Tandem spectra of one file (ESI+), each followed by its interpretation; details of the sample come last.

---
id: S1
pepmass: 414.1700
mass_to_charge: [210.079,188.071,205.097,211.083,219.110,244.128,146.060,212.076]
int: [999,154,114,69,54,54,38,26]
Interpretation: Formula candidates: C18H28N3O6S+ (score 0.32, explains 86%). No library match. Retention 1.1 min.

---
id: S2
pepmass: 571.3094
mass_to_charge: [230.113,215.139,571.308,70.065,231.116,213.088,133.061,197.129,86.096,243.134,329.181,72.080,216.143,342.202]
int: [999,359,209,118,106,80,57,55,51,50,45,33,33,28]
ann: ["C9H16N3O4+","C10H19N2O3+","C25H43N6O9+ (precursor)","C4H8N+",null,"C10H9N6+","C4H9N2O3+","C10H17N2O2+","C5H12N+",null,null,null,null,null]
Interpretation: C25H43N6O9+; most likely C25H42N6O9 as [M+H]+. No structure assigned. This scan alone may not settle the call. Confidence 0.92. Retention 3.3 min.
Possible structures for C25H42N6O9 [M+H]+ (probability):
- 0.44 CCC(C)C(NC(=O)C(N)CCC(=O)O)C(=O)NC(C(=O)N1CCCC1C(=O)NC(CC(N)=O)C(=O)O)C(C)C
- 0.56 something else

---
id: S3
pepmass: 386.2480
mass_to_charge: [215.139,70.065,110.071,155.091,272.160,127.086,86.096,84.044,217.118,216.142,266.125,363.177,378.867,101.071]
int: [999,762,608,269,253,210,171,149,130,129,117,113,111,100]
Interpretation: C18H33N4O5+; most likely C18H32N4O5 as [M+H]+. No structure assigned. What was isolated is the M+1 isotope of that ion. Confidence 0.84. Retention 3.5 min.

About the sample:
MS platform: impact
Run type: blank
Dataset: Burkholderia trimethoprim LB
Accession: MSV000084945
